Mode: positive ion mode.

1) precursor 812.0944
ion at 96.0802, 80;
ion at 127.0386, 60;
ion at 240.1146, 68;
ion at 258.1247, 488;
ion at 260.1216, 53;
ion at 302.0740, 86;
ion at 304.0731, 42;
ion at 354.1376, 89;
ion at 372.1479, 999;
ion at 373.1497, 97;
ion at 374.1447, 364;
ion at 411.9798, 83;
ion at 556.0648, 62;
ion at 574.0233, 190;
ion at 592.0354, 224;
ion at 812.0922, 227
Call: Small ions: 127.0386 C6H7O3+, 96.0802 C6H10N+. RT 6.3 min.

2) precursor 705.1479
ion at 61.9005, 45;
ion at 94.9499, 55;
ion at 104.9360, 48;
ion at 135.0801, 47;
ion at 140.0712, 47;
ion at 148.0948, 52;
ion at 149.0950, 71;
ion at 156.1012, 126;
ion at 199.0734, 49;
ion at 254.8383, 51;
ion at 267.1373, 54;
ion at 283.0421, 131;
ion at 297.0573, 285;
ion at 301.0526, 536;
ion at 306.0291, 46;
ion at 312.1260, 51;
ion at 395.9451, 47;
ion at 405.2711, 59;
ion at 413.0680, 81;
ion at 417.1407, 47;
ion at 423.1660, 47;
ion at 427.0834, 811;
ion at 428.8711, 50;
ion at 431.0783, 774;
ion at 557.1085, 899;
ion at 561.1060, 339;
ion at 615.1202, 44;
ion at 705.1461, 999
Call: Ion formula probably C26H34NaO21+. (p = 0.66). RT 6.9 min.
Fragment ions: 135.0801 C9H11O+; 149.0950 C10H13O+; 267.1373 C18H19O2+; 283.0421 C10H12NaO8+; 297.0573 C11H14NaO8+; 301.0526 C10H14NaO9+; 413.0680 C15H18NaO12+; 427.0834 C16H20NaO12+; 431.0783 C15H20NaO13+; 557.1085 C21H26NaO16+; 561.1060 C22H25O17+; 705.1461 precursor

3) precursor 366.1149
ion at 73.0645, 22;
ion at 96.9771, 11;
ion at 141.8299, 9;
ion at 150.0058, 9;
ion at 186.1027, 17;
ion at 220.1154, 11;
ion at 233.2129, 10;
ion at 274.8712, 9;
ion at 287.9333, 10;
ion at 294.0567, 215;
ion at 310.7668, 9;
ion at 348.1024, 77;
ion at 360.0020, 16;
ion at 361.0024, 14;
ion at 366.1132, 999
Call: Ranked ion formulas (unconfirmed): C13H24N3O5S2+ 0.28. Neutral losses: H2O to 348.1024. Small ions: 73.0645 C4H9O+. RT 6.1 min.

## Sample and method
Source given for the study: environmental samples
Instrument: LTQ Orbitrap Elite
Study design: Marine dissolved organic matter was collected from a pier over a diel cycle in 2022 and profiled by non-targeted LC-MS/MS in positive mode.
Setting: coastal pier, diel sampling
Method: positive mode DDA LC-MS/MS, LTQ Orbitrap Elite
Extract: PPL solid-phase extraction
Material: seawater dissolved organic matter
Title: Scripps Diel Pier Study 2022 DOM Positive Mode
